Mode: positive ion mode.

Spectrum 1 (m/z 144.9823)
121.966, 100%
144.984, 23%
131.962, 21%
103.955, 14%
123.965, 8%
Reads as inorganic or metal-containing ion. (p = 0.80). Retention 9.9 min.

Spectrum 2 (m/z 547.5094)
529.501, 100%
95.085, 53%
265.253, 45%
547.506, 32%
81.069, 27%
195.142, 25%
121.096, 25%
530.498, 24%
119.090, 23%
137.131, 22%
Ion formula probably C36H67O3+. Retention 9.8 min.

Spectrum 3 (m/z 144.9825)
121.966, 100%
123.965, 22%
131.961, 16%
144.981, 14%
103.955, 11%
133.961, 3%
Reads as inorganic or metal-containing ion. (p = 0.80). Retention 9.9 min.

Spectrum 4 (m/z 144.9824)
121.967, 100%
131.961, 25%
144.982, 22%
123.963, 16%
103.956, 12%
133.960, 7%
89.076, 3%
Reads as inorganic or metal-containing ion. (p = 0.80). Retention 10.0 min.

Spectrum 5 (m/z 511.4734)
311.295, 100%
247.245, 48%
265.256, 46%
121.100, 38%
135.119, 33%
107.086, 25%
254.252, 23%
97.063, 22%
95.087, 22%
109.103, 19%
Ion formula probably C32H63O4+. This scan alone may not settle the call. Much of the strong signal is not assigned to this ion. Retention 9.9 min.

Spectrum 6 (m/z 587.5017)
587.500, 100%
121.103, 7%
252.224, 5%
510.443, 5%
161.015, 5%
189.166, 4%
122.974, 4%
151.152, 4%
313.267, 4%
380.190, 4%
Ion formula probably C38H67O4+. This scan alone may not settle the call. Retention 9.8 min.

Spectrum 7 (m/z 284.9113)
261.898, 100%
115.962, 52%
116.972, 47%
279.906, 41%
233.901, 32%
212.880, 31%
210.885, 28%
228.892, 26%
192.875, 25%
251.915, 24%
Reads as inorganic or metal-containing ion. This scan alone may not settle the call. (p = 0.78). Retention 9.9 min.

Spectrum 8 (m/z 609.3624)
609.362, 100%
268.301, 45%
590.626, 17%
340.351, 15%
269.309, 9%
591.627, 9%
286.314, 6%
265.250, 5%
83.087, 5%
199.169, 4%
By mass alone: 83.087 C6H11+. Retention 9.9 min.

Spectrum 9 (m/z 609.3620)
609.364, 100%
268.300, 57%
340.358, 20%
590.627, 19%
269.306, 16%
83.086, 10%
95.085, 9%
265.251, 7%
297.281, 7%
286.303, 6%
By mass alone: 83.086 C6H11+. Retention 9.9 min.

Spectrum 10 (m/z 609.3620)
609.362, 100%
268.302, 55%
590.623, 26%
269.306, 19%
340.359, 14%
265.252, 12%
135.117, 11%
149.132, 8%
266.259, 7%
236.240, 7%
By mass alone: 149.132 C11H17+, 135.117 C10H15+. Retention 9.9 min.

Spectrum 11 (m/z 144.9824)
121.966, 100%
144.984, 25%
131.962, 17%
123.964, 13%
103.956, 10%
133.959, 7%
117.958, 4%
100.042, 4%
Reads as inorganic or metal-containing ion. (p = 0.80). Retention 9.9 min.

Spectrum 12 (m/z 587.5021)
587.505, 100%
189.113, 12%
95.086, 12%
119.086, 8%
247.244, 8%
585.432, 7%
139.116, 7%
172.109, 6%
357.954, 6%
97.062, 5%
Ion formula probably C38H67O4+. This scan alone may not settle the call. Retention 9.9 min.

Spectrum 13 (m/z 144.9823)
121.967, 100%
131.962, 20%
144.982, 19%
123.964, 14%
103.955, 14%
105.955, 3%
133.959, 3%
Reads as inorganic or metal-containing ion. (p = 0.80). Retention 10.0 min.

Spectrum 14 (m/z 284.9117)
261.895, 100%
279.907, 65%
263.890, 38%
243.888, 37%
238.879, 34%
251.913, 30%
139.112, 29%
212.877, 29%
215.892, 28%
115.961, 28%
Reads as inorganic or metal-containing ion. This scan alone may not settle the call. (p = 0.78). Retention 9.9 min.

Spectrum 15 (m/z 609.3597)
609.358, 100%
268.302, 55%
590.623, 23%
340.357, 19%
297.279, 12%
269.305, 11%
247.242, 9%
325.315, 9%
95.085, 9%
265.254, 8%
No confident match or formula. Retention 9.9 min.

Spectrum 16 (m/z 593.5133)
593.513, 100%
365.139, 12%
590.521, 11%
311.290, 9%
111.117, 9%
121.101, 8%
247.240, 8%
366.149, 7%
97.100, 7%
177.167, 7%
Ion formula probably C37H69O5+. Retention 10.0 min.

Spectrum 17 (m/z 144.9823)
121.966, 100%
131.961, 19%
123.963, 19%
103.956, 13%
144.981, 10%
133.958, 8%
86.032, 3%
Reads as inorganic or metal-containing ion. (p = 0.80). Retention 9.9 min.

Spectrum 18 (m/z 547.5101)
529.503, 100% = C36H65O2+
97.102, 50% = C7H13+
547.509, 42% = C36H67O3+ precursor
265.254, 40% = C18H33O+
83.085, 32% = C6H11+
93.071, 32% = C7H9+
109.098, 25%
121.102, 20% = C9H13+
530.491, 19%
530.530, 15%
Ion formula probably C36H67O3+. (p = 0.73). Retention 9.8 min.

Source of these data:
Instrument: maXis
Study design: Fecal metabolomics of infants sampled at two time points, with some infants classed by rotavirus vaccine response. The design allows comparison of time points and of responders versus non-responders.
Run type: blank
Dataset: CMI - UVA Fecal Metabolomics 10.11.2018
